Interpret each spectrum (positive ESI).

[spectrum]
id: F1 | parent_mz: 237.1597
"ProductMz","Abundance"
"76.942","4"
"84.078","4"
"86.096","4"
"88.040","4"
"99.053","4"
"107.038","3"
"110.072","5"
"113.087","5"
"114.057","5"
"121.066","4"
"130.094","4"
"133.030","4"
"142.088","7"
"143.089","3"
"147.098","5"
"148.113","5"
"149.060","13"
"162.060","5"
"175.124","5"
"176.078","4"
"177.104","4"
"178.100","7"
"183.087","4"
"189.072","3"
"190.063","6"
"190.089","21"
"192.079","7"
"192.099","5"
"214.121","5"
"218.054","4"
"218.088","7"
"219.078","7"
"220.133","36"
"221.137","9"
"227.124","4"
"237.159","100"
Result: Ion formula C13H21N2O2+; adduct and structure open. Elutes at 101 s.

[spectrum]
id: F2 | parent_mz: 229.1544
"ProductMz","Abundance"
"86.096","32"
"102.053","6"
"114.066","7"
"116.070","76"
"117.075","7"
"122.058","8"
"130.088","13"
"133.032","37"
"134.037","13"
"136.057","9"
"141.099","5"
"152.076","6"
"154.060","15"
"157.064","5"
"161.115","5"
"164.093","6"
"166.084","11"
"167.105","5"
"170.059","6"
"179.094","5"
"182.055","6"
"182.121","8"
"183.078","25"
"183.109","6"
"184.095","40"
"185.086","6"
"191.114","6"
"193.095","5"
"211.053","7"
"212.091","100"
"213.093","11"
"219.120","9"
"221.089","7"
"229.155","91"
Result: Ion formula C11H21N2O3+; adduct and structure open. This scan alone may not settle the call. Elutes at 102 s.

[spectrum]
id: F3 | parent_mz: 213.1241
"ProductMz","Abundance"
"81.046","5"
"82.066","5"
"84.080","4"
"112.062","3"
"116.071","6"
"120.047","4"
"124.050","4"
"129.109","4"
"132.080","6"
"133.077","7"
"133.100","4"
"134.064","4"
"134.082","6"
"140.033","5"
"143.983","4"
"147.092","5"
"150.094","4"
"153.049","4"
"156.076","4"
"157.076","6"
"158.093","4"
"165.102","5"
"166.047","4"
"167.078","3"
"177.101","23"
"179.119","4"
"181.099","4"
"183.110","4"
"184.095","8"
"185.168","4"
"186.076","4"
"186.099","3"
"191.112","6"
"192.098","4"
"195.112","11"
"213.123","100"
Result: Best ion formula, uncertain: C10H17N2O3+. This scan alone may not settle the call. Elutes at 100 s.

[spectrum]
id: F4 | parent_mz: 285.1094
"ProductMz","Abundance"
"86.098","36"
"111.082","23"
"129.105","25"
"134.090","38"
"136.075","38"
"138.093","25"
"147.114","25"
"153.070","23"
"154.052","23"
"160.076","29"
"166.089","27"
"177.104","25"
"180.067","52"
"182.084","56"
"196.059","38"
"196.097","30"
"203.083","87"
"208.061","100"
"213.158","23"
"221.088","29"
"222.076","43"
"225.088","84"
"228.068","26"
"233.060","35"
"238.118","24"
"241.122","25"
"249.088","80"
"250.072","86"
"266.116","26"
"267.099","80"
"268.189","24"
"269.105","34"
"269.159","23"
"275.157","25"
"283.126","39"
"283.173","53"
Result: Losses from the precursor: H2O to 267.099, H2O + NH3 to 250.072, 2 H2O to 249.088, C2H4O2 to 225.088. No confident formula. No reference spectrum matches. Elutes at 105 s.

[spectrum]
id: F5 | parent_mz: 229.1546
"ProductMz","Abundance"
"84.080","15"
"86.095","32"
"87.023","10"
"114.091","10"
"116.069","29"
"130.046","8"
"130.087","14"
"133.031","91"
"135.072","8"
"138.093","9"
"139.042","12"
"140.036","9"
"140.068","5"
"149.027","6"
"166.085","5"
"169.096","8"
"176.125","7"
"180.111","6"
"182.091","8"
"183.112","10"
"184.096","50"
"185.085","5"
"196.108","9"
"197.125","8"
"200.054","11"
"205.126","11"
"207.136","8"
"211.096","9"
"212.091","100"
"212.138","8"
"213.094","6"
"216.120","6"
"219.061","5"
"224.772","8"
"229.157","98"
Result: Losses from the precursor: C2H7N to 184.096. Small ions: 114.091 C6H12NO+, 84.080 C5H10N+. No confident formula. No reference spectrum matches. Elutes at 100 s.

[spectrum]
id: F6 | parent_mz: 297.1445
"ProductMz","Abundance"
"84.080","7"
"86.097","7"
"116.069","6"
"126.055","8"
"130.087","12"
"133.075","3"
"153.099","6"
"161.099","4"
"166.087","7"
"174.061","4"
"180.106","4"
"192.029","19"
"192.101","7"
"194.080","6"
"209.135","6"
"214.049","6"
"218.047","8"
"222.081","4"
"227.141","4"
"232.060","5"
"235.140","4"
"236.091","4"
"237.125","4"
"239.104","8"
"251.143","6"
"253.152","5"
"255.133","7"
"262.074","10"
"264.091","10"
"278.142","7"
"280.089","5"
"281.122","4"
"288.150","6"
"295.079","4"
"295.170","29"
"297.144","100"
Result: Best ion formula, uncertain: C14H21N2O5+. This scan alone may not settle the call. Elutes at 104 s.

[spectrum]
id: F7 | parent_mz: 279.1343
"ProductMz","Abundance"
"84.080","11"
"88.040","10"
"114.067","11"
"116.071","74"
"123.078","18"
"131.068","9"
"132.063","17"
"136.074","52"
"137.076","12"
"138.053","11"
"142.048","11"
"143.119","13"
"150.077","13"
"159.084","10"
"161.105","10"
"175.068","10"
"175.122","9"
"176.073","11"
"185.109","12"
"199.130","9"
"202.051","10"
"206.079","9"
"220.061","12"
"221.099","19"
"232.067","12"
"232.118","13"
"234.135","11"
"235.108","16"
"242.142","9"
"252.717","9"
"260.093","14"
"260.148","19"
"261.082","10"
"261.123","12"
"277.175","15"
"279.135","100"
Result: Ion formula C14H19N2O4+; adduct and structure open. This scan alone may not settle the call. Elutes at 100 s.

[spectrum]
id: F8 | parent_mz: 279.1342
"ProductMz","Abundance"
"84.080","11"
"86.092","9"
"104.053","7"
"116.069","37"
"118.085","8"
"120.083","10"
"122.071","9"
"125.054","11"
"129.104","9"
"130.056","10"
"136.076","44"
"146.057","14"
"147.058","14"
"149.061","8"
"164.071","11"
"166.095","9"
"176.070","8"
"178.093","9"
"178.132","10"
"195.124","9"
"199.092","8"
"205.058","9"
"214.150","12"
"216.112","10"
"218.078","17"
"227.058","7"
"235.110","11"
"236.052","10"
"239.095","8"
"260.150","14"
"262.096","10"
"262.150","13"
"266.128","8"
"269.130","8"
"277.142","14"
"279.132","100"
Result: Ion formula C14H19N2O4+; adduct and structure open. This scan alone may not settle the call. Elutes at 101 s.

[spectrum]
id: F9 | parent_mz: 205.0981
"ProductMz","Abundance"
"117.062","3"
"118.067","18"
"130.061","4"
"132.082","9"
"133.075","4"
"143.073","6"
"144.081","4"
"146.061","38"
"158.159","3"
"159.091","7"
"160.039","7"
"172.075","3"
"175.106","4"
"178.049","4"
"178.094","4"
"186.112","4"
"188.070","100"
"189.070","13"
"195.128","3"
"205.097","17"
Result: Best ion formula, uncertain: C11H13N2O2+. This spectrum alone may not be enough to confirm it. Elutes at 100 s.
Annotated peaks: 144.081 C10H10N+; 146.061 C9H8NO+; 159.091 C10H11N2+; 160.039 C9H6NO2+; 188.070 C11H10NO2+; 205.097 C11H13N2O2+ (precursor)
Chance of each structure for C11H12N2O2 [M+H]+: 2-(1H-indol-3-ylmethylamino)acetic acid, O=C(O)CNCc1c[nH]c2ccccc12, p=8%; Tryptophan, NC(Cc1c[nH]c2ccccc12)C(=O)O, p=3%; not listed, p=89%

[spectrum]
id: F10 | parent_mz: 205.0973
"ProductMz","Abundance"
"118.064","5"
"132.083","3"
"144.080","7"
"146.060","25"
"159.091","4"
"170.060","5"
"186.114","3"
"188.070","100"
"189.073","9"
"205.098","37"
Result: Ion formula C11H13N2O2+; adduct and structure open. This scan alone may not settle the call. Elutes at 102 s.
Annotated peaks: 144.080 C10H10N+; 146.060 C9H8NO+; 159.091 C10H11N2+; 170.060 C11H8NO+; 188.070 C11H10NO2+; 205.098 C11H13N2O2+ (precursor)

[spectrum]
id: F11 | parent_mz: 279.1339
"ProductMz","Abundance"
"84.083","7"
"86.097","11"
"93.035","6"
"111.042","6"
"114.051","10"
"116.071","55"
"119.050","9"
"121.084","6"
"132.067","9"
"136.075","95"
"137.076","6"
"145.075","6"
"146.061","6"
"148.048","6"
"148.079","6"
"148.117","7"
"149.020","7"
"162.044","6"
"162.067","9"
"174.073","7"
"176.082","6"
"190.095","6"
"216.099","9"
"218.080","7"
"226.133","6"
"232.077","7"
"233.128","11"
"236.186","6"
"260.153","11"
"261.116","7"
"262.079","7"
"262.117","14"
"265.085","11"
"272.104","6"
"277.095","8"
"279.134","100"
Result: [M+H]+ of C14H18N2O4; probably tyrosyl-proline, NC(Cc1ccc(O)cc1)C(=O)N1CCCC1C(=O)O or a near isomer. Likely class: Carboxylic acids and derivatives. Elutes at 102 s.
Annotated peaks: 86.097 C5H12N+; 116.071 C5H10NO2+; 119.050 C8H7O+; 136.075 C8H10NO+; 145.075 C9H9N2+; 218.080 C12H12NO3+; 233.128 C13H17N2O2+; 279.134 C14H19N2O4+ (precursor)
Chance of each structure for C14H18N2O4 [M+H]+: tyrosyl-proline, NC(Cc1ccc(O)cc1)C(=O)N1CCCC1C(=O)O, p=31%; not listed, p=69%

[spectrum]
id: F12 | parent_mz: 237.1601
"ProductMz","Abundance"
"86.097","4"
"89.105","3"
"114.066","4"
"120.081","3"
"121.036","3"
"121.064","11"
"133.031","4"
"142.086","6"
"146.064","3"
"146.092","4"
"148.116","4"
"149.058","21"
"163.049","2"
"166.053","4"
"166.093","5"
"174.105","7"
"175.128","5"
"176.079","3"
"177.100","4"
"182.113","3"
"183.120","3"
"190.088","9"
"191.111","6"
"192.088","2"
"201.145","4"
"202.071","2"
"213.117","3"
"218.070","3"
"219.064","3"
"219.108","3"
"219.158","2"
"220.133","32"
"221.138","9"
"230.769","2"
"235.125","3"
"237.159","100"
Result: Best ion formula, uncertain: C13H21N2O2+. Elutes at 102 s.

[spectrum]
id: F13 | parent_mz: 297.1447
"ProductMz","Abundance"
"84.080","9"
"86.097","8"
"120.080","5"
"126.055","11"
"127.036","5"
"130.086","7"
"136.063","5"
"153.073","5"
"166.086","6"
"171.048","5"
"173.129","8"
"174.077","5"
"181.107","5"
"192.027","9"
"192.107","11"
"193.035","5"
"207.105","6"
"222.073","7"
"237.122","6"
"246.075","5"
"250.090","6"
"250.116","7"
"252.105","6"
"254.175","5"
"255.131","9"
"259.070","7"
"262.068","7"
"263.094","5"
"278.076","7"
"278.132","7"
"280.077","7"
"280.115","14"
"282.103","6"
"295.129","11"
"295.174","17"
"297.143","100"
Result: Best ion formula, uncertain: C14H21N2O5+. This scan alone may not settle the call. Elutes at 101 s.

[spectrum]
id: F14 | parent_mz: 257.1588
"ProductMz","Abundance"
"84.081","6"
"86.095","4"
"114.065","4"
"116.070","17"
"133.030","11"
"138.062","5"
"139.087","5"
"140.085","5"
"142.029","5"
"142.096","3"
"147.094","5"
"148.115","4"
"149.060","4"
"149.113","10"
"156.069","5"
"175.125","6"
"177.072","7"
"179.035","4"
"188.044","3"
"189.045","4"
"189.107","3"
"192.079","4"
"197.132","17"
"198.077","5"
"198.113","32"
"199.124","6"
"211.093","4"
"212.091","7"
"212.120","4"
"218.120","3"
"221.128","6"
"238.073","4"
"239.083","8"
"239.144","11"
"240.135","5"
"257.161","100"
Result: Small ions: 116.070 C5H10NO2+. No confident formula. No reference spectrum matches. Elutes at 105 s.

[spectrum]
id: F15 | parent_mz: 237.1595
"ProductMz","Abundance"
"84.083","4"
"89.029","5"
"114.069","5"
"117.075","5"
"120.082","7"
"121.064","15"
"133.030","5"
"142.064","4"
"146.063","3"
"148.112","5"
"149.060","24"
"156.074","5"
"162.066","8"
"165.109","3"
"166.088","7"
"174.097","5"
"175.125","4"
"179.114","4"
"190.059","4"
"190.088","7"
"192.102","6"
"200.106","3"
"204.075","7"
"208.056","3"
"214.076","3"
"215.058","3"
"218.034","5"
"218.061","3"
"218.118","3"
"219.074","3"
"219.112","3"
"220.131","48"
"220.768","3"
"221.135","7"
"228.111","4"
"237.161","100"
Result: Ion C13H21N2O2+, likely [M+H]+ of C13H20N2O2; structure open. Elutes at 103 s.

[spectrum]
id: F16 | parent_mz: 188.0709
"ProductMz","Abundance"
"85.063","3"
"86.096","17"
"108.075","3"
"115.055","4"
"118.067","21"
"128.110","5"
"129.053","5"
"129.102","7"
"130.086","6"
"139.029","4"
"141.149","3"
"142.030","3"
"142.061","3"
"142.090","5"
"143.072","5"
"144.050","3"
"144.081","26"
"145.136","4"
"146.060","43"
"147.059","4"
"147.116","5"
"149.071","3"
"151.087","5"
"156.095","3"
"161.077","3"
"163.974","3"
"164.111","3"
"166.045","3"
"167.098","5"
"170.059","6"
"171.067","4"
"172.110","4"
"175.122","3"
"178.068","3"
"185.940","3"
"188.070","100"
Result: Ion formula C11H10NO2+; adduct and structure open. Elutes at 102 s.

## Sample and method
Organism or sample type: Mus musculus
Acquired on: maXis
Preparation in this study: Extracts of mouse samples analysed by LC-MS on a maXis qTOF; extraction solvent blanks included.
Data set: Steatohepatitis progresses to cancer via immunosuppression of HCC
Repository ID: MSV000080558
